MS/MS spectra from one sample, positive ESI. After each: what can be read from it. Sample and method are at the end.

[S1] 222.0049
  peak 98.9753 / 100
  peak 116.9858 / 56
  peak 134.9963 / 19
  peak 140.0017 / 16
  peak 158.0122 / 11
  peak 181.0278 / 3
Likely calcium adduct ion: CaC6H9NO4Na+. Retention 2.7 min.

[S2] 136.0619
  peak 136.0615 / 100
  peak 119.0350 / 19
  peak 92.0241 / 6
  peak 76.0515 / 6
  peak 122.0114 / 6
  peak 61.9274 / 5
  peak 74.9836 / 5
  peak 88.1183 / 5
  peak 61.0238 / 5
Composition C5H6N5+; not identified further. Retention 13.0 min.

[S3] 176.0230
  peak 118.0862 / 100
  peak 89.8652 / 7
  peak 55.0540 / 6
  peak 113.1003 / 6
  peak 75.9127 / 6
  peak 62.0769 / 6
No confident formula. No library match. Retention 12.0 min.

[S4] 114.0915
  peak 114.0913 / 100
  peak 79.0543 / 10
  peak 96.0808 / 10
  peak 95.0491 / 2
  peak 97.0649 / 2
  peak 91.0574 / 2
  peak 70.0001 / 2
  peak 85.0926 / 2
Likely formula C6H11NO ([M+H]+, ion C6H12NO+). Retention 13.2 min.
Peaks:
- 79.0543 = C6H7+ loss of H2O + NH3
- 96.0808 = C6H10N+ loss of H2O
- 97.0649 = C6H9O+ loss of NH3
- 114.0913 = C6H12NO+ precursor
Structure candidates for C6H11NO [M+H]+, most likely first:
- Caprolactam, OC1=NCCCCC1 45%
- Cyclohexanone oxime, ON=C1CCCCC1 5%
- 4-iminocyclohexan-1-ol, N=C1CCC(O)CC1 4%
- something else 46%

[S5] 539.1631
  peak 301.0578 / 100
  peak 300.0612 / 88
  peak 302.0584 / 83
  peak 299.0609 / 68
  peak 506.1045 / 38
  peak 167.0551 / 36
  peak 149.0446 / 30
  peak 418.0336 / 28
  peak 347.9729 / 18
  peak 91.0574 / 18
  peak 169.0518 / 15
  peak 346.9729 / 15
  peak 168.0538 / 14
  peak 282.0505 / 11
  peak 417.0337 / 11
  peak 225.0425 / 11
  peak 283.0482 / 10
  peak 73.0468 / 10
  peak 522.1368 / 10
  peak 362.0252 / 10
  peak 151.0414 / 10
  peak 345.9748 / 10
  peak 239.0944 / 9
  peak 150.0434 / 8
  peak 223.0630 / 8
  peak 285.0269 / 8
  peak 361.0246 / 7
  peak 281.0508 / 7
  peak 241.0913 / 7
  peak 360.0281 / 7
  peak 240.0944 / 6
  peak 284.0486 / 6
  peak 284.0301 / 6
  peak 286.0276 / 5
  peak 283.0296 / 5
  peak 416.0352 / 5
Mass differences fit NH3 to 522.1368. By mass alone: 149.0446 C5H9O5+. No confident formula. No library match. Retention 0.5 min.

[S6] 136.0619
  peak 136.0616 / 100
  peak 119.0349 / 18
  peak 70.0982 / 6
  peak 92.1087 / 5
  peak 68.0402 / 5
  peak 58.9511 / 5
Composition C5H6N5+; not identified further. Retention 12.0 min.

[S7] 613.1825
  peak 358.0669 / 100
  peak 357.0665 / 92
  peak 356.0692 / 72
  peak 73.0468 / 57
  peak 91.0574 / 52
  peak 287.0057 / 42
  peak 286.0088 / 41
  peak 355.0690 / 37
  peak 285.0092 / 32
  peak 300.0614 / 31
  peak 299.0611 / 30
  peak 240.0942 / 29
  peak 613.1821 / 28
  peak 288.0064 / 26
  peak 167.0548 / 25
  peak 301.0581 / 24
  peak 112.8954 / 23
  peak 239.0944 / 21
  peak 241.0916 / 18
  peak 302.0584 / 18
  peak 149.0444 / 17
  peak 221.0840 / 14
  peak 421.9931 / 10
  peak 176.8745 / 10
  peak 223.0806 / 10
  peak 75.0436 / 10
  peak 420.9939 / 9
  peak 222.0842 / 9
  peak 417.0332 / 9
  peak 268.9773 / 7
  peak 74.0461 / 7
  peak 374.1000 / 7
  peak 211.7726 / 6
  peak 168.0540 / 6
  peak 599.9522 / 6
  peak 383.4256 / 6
By mass alone: 149.0444 C5H9O5+, 75.0436 C3H7O2+. No confident formula. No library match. Retention 0.6 min.

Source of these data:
Instrument: Thermo Fusion
Sample metadata: run type: blank
Title: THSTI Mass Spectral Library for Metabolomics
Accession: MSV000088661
